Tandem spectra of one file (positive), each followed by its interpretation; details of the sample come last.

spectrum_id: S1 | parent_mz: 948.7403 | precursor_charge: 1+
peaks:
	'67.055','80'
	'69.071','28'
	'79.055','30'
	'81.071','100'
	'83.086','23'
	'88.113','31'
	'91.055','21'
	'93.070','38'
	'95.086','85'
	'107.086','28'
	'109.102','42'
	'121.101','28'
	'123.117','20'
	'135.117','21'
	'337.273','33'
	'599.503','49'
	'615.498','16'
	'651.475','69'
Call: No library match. No confident formula. Low-mass fragments fit 135.117 C10H15+, 123.117 C9H15+, 121.101 C9H13+, 109.102 C8H13+, 107.086 C8H11+, 95.086 C7H11+, 93.070 C7H9+, 91.055 C7H7+, 88.113 C5H14N+, 83.086 C6H11+, 81.071 C6H9+, 79.055 C6H7+, 69.071 C5H9+, 67.055 C5H7+. Often a marker: 91.055 (benzyl or tropylium); isomers are possible. Eluted at 11.6 min.

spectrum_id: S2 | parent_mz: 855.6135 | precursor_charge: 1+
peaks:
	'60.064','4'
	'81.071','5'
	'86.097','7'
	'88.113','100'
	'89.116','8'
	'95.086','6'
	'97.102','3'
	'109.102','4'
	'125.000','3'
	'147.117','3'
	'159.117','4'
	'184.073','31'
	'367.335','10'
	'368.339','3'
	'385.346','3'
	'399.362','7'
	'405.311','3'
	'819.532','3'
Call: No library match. No confident formula. Low-mass fragments fit 95.086 C7H11+, 88.113 C5H14N+, 86.097 C5H12N+. Eluted at 11.6 min.

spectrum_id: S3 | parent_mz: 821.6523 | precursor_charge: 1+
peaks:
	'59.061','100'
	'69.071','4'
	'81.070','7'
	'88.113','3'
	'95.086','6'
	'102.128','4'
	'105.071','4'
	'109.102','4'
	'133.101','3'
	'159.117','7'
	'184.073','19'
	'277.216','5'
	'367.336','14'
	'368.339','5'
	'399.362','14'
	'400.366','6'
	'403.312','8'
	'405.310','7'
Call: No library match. No confident formula. Low-mass fragments fit 95.086 C7H11+, 81.070 C6H9+, 59.061 C2H7N2+. Eluted at 11.6 min.

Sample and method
Organism: Homo sapiens
Sample: material: plasma; extract: chloroform/methanol (2:1)
Data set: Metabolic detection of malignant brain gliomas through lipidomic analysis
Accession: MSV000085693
